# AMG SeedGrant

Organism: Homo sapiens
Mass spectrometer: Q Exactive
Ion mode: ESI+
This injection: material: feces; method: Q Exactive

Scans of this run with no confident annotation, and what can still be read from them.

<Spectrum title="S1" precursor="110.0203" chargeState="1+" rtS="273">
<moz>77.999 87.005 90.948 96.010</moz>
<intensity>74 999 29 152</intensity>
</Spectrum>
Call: Reads as magnesium adduct ion (MgC2H4N3O+). (p = 0.92)

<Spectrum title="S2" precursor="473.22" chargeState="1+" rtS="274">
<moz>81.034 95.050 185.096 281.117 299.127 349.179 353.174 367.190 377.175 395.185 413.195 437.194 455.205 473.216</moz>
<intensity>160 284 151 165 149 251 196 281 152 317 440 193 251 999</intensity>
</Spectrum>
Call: Fragments with one fitting formula: 95.050 C6H7O+, 81.034 C5H5O+.

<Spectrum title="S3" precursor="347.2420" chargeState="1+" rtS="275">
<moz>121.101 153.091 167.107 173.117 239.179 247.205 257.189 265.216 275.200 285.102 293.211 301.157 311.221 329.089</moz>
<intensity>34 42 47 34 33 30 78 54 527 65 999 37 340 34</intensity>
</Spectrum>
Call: Unknown.

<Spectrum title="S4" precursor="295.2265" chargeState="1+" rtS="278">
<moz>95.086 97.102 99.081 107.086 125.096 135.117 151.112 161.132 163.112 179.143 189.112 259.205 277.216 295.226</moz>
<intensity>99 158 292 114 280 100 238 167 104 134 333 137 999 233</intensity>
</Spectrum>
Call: Fragments with one fitting formula: 163.112 C11H15O+, 161.132 C12H17+, 151.112 C10H15O+, 135.117 C10H15+, 125.096 C8H13O+, 107.086 C8H11+, 99.081 C6H11O+, 97.102 C7H13+, 95.086 C7H11+.

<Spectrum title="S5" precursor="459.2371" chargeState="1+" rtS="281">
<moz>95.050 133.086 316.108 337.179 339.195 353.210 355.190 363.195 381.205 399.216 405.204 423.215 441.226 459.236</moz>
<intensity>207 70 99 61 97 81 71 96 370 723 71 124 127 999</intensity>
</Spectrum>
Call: Fragments with one fitting formula: 133.086 C6H13O3+, 95.050 C6H7O+.

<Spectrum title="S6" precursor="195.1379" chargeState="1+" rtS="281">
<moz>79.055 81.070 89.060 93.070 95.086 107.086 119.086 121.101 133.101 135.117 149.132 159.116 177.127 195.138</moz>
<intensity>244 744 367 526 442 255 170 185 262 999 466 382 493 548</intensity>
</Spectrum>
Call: Fragments with one fitting formula: 149.132 C11H17+, 135.117 C10H15+, 133.101 C10H13+, 121.101 C9H13+, 119.086 C9H11+, 107.086 C8H11+, 95.086 C7H11+, 93.070 C7H9+, 89.060 C4H9O2+, 81.070 C6H9+, 79.055 C6H7+. Often a marker: 89.060 (polyethylene glycol unit); isomers are possible.

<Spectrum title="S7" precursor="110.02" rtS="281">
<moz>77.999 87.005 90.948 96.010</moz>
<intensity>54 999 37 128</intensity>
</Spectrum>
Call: Reads as magnesium adduct ion (MgC2H4N3O+). (p = 0.92)

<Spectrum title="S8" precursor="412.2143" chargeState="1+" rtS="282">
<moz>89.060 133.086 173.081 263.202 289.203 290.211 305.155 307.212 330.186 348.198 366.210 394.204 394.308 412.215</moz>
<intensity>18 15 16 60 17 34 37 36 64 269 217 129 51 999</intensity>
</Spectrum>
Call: Fragments with one fitting formula: 133.086 C6H13O3+, 89.060 C4H9O2+.

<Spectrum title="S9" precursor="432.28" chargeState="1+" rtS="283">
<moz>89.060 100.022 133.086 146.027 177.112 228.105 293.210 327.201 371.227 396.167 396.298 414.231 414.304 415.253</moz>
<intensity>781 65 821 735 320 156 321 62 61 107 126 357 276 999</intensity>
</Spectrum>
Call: Fragments with one fitting formula: 133.086 C6H13O3+, 89.060 C4H9O2+. Often a marker: 133.086 (polyethylene glycol unit), 89.060 (polyethylene glycol unit); isomers are possible.

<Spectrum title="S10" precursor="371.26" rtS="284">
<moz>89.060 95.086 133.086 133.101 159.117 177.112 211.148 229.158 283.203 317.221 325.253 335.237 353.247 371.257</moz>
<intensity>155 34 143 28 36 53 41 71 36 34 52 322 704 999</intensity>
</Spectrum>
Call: Fragments with one fitting formula: 159.117 C12H15+, 133.086 C6H13O3+, 89.060 C4H9O2+. Often a marker: 133.086 (polyethylene glycol unit), 89.060 (polyethylene glycol unit); isomers are possible.

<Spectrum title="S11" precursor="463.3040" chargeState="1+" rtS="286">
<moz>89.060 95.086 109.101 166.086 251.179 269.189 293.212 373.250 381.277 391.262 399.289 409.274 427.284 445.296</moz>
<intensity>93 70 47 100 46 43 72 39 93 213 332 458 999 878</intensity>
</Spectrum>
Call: Fragments with one fitting formula: 95.086 C7H11+, 89.060 C4H9O2+.

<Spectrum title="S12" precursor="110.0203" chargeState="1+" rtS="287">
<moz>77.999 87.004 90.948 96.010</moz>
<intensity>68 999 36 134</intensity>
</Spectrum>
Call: Reads as magnesium adduct ion (MgC2H4N3O+). (p = 0.92)

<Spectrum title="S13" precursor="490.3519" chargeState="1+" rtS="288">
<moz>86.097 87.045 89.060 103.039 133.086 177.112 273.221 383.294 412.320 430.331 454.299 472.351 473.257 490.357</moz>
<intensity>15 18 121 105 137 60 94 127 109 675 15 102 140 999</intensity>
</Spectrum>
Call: Fragments with one fitting formula: 133.086 C6H13O3+, 103.039 C4H7O3+, 89.060 C4H9O2+. Often a marker: 133.086 (polyethylene glycol unit), 89.060 (polyethylene glycol unit); isomers are possible.

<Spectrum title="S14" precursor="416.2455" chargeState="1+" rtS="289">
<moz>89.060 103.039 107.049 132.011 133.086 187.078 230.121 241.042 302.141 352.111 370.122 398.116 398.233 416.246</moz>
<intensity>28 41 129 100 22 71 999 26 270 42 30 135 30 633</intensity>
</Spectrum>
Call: Fragments with one fitting formula: 107.049 C7H7O+.

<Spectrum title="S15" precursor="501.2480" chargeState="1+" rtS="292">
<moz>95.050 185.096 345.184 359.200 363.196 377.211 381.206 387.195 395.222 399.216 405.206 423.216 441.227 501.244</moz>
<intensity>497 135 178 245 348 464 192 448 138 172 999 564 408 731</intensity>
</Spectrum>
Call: Fragments with one fitting formula: 95.050 C6H7O+.

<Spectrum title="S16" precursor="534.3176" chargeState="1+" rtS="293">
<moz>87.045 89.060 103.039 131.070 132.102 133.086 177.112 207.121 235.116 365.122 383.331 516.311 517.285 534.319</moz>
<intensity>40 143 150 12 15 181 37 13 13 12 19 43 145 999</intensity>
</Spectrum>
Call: Fragments with one fitting formula: 133.086 C6H13O3+, 132.102 C6H14NO2+, 131.070 C6H11O3+, 103.039 C4H7O3+, 89.060 C4H9O2+. Often a marker: 133.086 (polyethylene glycol unit), 89.060 (polyethylene glycol unit); isomers are possible.

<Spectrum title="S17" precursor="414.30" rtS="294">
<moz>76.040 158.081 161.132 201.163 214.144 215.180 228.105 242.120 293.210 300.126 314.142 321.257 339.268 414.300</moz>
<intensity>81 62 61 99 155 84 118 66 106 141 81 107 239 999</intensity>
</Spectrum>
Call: Fragments with one fitting formula: 161.132 C12H17+, 158.081 C7H12NO3+, 76.040 C2H6NO2+.

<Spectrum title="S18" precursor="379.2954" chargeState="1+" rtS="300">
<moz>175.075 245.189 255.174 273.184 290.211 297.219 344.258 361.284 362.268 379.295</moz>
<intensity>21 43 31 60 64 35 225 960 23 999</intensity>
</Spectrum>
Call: No confident match or formula.

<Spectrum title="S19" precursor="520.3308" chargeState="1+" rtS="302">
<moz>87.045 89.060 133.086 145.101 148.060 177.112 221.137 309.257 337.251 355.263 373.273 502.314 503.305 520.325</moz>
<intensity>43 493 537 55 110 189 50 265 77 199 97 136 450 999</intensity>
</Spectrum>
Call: Fragments with one fitting formula: 145.101 C11H13+, 133.086 C6H13O3+, 89.060 C4H9O2+, 87.045 C4H7O2+. Often a marker: 133.086 (polyethylene glycol unit), 89.060 (polyethylene glycol unit); isomers are possible.

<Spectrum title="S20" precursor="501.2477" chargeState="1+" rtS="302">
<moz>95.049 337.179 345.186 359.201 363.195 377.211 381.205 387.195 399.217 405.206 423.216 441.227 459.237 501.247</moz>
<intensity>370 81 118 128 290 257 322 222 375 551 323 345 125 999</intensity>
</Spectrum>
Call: Fragments with one fitting formula: 95.049 C6H7O+.

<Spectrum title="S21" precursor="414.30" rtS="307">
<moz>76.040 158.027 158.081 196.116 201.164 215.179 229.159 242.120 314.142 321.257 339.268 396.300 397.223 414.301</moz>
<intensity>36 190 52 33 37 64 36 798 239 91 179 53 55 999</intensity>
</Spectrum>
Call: Fragments with one fitting formula: 158.081 C7H12NO3+.

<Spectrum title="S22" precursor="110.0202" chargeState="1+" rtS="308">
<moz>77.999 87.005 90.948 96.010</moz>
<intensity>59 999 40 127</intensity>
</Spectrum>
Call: Reads as magnesium adduct ion (MgC2H4N3O+). (p = 0.92)

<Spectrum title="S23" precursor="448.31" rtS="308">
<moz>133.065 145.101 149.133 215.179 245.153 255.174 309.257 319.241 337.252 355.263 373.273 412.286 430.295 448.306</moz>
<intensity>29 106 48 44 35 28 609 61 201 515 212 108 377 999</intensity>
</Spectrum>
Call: Fragments with one fitting formula: 149.133 C11H17+, 145.101 C11H13+.

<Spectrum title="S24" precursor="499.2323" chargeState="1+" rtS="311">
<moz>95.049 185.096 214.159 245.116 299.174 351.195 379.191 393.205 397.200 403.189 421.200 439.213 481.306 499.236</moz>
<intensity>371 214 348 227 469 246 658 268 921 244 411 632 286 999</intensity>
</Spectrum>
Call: Fragments with one fitting formula: 95.049 C6H7O+.

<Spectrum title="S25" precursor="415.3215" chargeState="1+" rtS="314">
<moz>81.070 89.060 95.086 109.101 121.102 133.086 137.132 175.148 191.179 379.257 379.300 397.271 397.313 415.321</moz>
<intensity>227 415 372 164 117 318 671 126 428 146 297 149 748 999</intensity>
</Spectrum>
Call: Fragments with one fitting formula: 137.132 C10H17+, 133.086 C6H13O3+, 121.102 C9H13+, 109.101 C8H13+, 95.086 C7H11+, 89.060 C4H9O2+, 81.070 C6H9+. Often a marker: 133.086 (polyethylene glycol unit), 89.060 (polyethylene glycol unit); isomers are possible.

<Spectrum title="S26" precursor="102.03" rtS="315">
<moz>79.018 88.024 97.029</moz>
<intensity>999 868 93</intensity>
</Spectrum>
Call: Unassigned.

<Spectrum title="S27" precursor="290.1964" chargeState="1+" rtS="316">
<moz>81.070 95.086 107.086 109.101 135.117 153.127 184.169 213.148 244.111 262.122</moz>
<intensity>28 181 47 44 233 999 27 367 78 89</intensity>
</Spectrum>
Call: Fragments with one fitting formula: 153.127 C10H17O+, 95.086 C7H11+.

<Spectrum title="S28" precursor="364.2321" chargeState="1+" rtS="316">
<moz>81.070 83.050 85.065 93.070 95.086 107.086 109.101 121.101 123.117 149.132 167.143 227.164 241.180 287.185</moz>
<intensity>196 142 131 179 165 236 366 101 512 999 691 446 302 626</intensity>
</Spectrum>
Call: Fragments with one fitting formula: 167.143 C11H19O+, 149.132 C11H17+, 123.117 C9H15+, 121.101 C9H13+, 109.101 C8H13+, 107.086 C8H11+, 95.086 C7H11+, 93.070 C7H9+, 85.065 C5H9O+, 83.050 C5H7O+, 81.070 C6H9+.

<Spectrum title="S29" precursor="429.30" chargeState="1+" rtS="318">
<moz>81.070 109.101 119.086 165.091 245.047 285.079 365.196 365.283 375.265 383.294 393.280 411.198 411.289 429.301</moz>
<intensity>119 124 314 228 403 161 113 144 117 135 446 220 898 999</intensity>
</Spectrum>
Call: Fragments with one fitting formula: 119.086 C9H11+, 109.101 C8H13+, 81.070 C6H9+.
